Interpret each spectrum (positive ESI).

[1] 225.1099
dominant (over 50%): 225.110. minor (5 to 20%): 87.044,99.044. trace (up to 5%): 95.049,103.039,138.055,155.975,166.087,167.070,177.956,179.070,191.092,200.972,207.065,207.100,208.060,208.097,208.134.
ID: Mass differences fit H2O to 207.100. Low-mass fragments fit 103.039 C4H7O3+, 87.044 C4H7O2+. No formula scored well. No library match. RT = 29 s

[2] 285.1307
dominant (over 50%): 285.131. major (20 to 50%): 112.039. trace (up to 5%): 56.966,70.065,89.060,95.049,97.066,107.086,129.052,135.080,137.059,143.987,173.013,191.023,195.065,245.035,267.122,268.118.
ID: Low-mass fragments fit 112.039 C5H6NO2+, 89.060 C4H9O2+. No formula scored well. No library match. RT = 29 s

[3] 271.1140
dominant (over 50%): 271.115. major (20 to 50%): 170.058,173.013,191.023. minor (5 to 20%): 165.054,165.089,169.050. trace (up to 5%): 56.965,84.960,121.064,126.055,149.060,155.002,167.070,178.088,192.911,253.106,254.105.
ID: No formula scored well. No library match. RT = 29 s

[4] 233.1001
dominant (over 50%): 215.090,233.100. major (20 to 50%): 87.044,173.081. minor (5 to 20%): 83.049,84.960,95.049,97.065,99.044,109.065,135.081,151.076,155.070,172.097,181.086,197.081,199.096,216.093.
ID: Mass differences fit H2O to 215.090. Formula candidates: C8H18NaO6+ (score 0.16, explains 67%). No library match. RT = 30 s

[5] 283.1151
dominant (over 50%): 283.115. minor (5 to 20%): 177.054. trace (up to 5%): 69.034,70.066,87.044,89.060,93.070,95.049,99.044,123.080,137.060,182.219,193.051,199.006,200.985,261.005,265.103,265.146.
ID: Low-mass fragments fit 93.070 C7H9+, 89.060 C4H9O2+, 87.044 C4H7O2+, 70.066 C4H8N+, 69.034 C4H5O+. No formula scored well. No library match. RT = 30 s

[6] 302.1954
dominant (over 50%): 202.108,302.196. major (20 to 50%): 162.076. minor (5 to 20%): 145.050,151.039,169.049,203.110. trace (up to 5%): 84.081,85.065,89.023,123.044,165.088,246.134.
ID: Best ion formula, uncertain: C15H28NO5+. (p = 0.56). RT = 31 s.
Assigned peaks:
85.065 C5H9O+
89.023 C3H5O3+
145.050 C6H9O4+
151.039 C8H7O3+
162.076 C6H12NO4+
202.108 C9H16NO4+
302.196 C15H28NO5+ precursor
Possible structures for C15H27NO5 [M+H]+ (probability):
CC1(C)CC(O)CC(C)(C)N1CCOC(=O)CCC(=O)O: 0.22
CC1(C)CC(O)CC(C)(C)N1CCOC(=O)CCOC=O: 0.08
something else: 0.70

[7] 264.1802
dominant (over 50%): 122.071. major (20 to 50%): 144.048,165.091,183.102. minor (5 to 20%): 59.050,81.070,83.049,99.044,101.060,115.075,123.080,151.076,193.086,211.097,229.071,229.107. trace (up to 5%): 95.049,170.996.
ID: Best ion formula, uncertain: C12H26NO5+. Another ion of the same compound would help confirm this. RT = 31 s

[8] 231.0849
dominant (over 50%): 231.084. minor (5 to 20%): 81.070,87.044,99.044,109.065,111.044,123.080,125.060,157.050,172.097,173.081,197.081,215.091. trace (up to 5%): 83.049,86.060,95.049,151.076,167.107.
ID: Ion C8H16NaO6+, likely [M+Na]+ of C8H16O6; structure open. A better scan would help confirm this. (p = 0.72). RT = 32 s.
Assigned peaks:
81.070 C6H9+
83.049 C5H7O+
87.044 C4H7O2+
95.049 C6H7O+
99.044 C5H7O2+
109.065 C7H9O+
111.044 C6H7O2+
125.060 C7H9O2+
157.050 C7H9O4+ (loss of CH7NaO2)
173.081 C8H13O4+ (loss of H3NaO2)
231.084 C8H16NaO6+ precursor

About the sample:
Source: Homo sapiens
MS platform: Q Exactive
Material: arm skin swab
Method: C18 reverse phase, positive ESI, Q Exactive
Extract: ethanol-water (9:1)
Time: day 1
Accession: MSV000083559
